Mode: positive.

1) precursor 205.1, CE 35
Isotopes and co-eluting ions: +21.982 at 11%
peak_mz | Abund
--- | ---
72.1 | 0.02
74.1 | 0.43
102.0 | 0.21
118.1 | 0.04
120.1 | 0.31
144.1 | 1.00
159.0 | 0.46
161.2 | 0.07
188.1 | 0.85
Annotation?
Best ion formula, uncertain: C7H13N2O5+. The call may need more than this one scan. Retention time: 9.9 min.

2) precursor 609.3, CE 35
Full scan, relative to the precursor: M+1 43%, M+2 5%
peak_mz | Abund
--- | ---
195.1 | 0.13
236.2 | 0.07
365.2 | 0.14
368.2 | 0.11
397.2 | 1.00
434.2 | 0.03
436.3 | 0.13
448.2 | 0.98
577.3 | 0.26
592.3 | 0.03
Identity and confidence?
Tentatively Reserpine, COC(=O)C1C2CC3c4[nH]c5cc(OC)ccc5c4CCN3CC2CC(OC(=O)c2cc(OC)c(OC)c(OC)c2)C1OC (C33H40N2O9, [M+H]+). The call may need more than this one scan. Estimated probability 0.53. Retention time: 9.9 min.
Structure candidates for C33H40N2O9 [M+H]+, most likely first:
- Reserpine, COC(=O)C1C2CC3c4[nH]c5cc(OC)ccc5c4CCN3CC2CC(OC(=O)c2cc(OC)c(OC)c(OC)c2)C1OC: 0.53
- Methoserpidine, COC(=O)C1C2CC3c4[nH]c5ccc(OC)cc5c4CCN3CC2CC(OC(=O)c2cc(OC)c(OC)c(OC)c2)C1OC: 0.07
- other: 0.40

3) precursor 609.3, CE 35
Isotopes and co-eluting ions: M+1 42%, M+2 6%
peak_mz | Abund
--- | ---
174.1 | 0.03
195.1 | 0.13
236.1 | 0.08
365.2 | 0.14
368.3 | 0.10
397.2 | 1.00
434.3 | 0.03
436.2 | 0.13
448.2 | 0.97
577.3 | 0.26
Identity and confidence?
Best ion formula, uncertain: C33H41N2O9+. The call may need more than this one scan. Estimated probability 0.74. Retention time: 10.9 min.
Structure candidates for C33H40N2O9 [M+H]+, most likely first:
- Reserpine, COC(=O)C1C2CC3c4[nH]c5cc(OC)ccc5c4CCN3CC2CC(OC(=O)c2cc(OC)c(OC)c(OC)c2)C1OC: 0.51
- Methoserpidine, COC(=O)C1C2CC3c4[nH]c5ccc(OC)cc5c4CCN3CC2CC(OC(=O)c2cc(OC)c(OC)c(OC)c2)C1OC: 0.06
- other: 0.43

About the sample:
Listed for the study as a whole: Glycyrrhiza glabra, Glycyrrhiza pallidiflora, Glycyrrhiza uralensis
Instrument: LTQ-FT (Thermo Fisher Scientific)
Sample metadata: isolate: KDRI2022_SE34_GU0001; tissue: leaf; organism: Glycyrrhiza uralensis
Data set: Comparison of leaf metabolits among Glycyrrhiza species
